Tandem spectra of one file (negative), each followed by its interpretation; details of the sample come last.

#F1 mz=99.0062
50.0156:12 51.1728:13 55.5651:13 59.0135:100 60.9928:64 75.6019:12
Likely salt cluster ion: C2H4O3Na-. This scan alone may not settle the call. Confidence 0.95. Eluted at 8.2 min. CE 35.

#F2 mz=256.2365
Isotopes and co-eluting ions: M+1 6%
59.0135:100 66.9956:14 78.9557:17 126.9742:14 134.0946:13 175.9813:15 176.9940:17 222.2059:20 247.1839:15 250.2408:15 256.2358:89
Composition C16H31O2-; not identified further. What was isolated is the M+1 isotope of that ion. Eluted at 8.2 min. CE 35.

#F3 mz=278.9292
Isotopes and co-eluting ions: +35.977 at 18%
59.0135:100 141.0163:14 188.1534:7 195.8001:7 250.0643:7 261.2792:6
Likely salt cluster ion: C4H6O8ClNaK-. This scan alone may not settle the call. Confidence 0.94. Eluted at 8.2 min. CE 35.

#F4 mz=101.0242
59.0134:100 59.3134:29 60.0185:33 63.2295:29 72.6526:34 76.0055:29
Best ion formula, uncertain: C4H5O3-. This scan alone may not settle the call. Much of the strong signal is not assigned to this ion. The spectrum may be mixed. Eluted at 8.3 min. CE 35.

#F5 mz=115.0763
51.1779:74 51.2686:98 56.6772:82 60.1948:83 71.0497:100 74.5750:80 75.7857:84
Composition C6H11O2-; not identified further. This scan alone may not settle the call. Much of the strong signal is not assigned to this ion. The spectrum may be mixed. Eluted at 8.3 min. CE 35.

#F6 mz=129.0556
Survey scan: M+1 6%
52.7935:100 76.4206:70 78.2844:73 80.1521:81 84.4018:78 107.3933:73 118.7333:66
Best ion formula, uncertain: C6H9O3-. This scan alone may not settle the call. Much of the strong signal is not assigned to this ion. Eluted at 8.3 min. CE 35.

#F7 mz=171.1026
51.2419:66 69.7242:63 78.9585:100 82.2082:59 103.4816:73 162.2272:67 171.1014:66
Best ion formula, uncertain: C9H15O3-. This scan alone may not settle the call. Much of the strong signal is not assigned to this ion. The spectrum may be mixed. Eluted at 8.3 min. CE 35.

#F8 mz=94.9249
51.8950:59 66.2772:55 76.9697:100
Likely inorganic or metal-containing ion. This scan alone may not settle the call. Confidence 0.78. Eluted at 8.3 min. CE 35.

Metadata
Sample origin: Vibrio cholerae
Acquired on: Thermo Fusion Orbitrap
Sample: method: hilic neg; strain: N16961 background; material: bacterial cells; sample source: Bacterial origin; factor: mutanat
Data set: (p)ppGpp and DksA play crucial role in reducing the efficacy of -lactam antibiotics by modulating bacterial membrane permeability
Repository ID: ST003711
